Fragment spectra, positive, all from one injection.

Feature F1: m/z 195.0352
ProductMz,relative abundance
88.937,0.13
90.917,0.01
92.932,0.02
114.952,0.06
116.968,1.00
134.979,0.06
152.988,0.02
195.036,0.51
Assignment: Likely inorganic or metal-containing ion. Confidence 0.80. Elutes at 1.1 min.

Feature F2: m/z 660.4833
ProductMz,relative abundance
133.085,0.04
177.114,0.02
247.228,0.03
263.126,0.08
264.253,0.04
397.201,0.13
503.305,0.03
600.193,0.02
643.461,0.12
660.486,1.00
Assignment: Precursor loses NH3 to 643.461. Elutes at 1.1 min.

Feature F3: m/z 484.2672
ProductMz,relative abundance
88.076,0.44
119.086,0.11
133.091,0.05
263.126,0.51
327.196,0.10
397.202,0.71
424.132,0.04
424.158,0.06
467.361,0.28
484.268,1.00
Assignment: Formula candidates: C28H38NO6+ (score 0.44, explains 60%). Small ions: 119.086 C9H11+, 88.076 C4H10NO+. Elutes at 1.2 min.

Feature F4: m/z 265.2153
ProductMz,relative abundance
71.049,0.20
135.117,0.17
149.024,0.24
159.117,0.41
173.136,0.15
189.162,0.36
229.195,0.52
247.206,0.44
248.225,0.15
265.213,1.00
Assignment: Formula candidates: C17H29O2+ (score 0.77, explains 38%). If C17H29O2+: fragment formulas: 247.206 C17H27O+, 229.195 C17H25+, 189.162 C14H21+, 135.117 C10H15+, 71.049 C4H7O+. Precursor loses H2O to 247.206, 2 H2O to 229.195. Elutes at 1.1 min.

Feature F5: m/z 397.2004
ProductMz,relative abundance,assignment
69.035,0.04,C4H5O+
83.050,0.03,
85.029,0.06,C4H5O2+
111.044,0.03,
119.086,0.86,C9H11+
129.056,0.04,C6H9O3+
135.080,0.04,C9H11O+
263.128,0.74,C15H19O4+
337.203,0.03,
397.201,1.00,C24H29O5+ (precursor)
Assignment: Composition C24H29O5+; not identified further. Confidence 0.94. Elutes at 1.1 min.
Ranked candidates for C24H30O6 [M+H-H2O]+: Dimethyldibenzylidene sorbitol, Cc1ccc(C2OC3COC(c4ccc(C)c(C)c4)OC3C(C(O)CO)O2)cc1C, p=0.21 | Cc1ccc(C)c(C2OC3COC(c4cc(C)ccc4C)OC3C(C(O)CO)O2)c1, p=0.04 | not listed, p=0.75

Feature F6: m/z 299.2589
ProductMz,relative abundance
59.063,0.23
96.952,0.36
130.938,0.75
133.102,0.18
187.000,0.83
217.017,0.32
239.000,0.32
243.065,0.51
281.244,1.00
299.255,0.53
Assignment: Ion formula probably C18H35O3+. Elutes at 1.1 min.

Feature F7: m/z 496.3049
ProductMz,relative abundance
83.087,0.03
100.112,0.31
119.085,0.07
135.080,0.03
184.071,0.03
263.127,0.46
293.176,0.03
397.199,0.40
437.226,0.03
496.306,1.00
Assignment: Small ions: 119.085 C9H11+, 100.112 C6H14N+. Elutes at 1.2 min.

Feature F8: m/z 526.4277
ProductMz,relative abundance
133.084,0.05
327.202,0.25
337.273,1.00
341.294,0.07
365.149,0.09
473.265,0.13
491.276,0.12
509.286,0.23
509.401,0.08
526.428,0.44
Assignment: Formula candidates: C34H56NO3+ (score 0.13, explains 38%). Elutes at 1.0 min.

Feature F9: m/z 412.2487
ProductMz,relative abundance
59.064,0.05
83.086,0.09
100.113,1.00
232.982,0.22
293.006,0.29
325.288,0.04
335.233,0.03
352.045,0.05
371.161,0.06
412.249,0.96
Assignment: Formula candidates: C25H34NO4+ (score 0.12, explains 37%). Small ions: 100.113 C6H14N+, 83.086 C6H11+. Elutes at 1.1 min.

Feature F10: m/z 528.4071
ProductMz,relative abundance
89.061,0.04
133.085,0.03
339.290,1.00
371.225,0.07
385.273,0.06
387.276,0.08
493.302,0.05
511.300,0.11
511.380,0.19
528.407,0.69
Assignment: Ion formula probably C26H58NO9+. Much of the strong signal is not assigned to this ion. Elutes at 1.2 min.

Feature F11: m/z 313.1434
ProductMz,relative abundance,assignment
65.040,0.03,
91.055,0.88,C7H7+
121.029,0.02,
149.023,1.00,C8H5O3+
205.086,0.24,C12H13O3+
215.142,0.01,
239.072,0.03,
296.260,0.02,
313.143,0.25,C19H21O4+ (precursor)
Assignment: Likely Benzyl butyl phthalate, CCCCOC(=O)c1ccccc1C(=O)OCc1ccccc1 or a close isomer (C19H20O4, [M+H]+). Class: Benzene and substituted derivatives. Confidence 0.81. Elutes at 1.1 min.
Ranked candidates for C19H20O4 [M+H]+: Benzyl butyl phthalate, CCCCOC(=O)c1ccccc1C(=O)OCc1ccccc1, p=0.45 | not listed, p=0.55

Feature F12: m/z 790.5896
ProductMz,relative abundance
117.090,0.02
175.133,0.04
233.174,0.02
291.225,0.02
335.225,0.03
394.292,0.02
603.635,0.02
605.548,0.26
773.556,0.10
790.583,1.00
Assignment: Likely formula C39H80O14 ([M+NH4]+, ion C39H84NO14+). Elutes at 1.1 min.

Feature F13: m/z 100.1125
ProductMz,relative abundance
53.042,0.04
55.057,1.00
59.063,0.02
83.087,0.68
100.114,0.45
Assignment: Composition C6H14N+; not identified further. Elutes at 1.1 min.

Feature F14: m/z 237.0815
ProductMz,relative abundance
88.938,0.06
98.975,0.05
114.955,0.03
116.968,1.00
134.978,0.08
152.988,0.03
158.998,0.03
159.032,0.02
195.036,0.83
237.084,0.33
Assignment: Reads as calcium adduct ion (CaC8H21O3S+). Confidence 0.93. Elutes at 1.1 min.

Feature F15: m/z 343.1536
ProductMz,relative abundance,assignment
77.037,0.02,
105.033,0.29,C7H5O+
163.075,1.00,C10H11O2+
168.099,0.03,
196.093,0.18,
240.230,0.06,
283.274,0.01,
307.267,0.02,
Assignment: Tentatively Di(propylene glycol) dibenzoate, CC(COCC(C)OC(=O)c1ccccc1)OC(=O)c1ccccc1 (C20H22O5, [M+H]+). Class: Benzene and substituted derivatives. Confidence 0.67. Elutes at 1.1 min.
Ranked candidates for C20H22O5 [M+H]+: Di(propylene glycol) dibenzoate, CC(COCC(C)OC(=O)c1ccccc1)OC(=O)c1ccccc1, p=0.67 | 2-(2-benzoyloxypropoxy)propyl benzoate, CC(COC(=O)c1ccccc1)OCC(C)OC(=O)c1ccccc1, p=0.09 | 3-(3-benzoyloxypropoxy)propyl benzoate, O=C(OCCCOCCCOC(=O)c1ccccc1)c1ccccc1, p=0.08 | 2-(1-benzoyloxypropan-2-yloxy)propyl benzoate, CC(COC(=O)c1ccccc1)OC(C)COC(=O)c1ccccc1, p=0.08 | not listed, p=0.08

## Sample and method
Organism: Mus musculus
Strain: BTBR
Time: 36 weeks of age
Method: QTOF positive mode
Material: sciatic nerve
Treatment: control diet
Genotype: wild type
Title: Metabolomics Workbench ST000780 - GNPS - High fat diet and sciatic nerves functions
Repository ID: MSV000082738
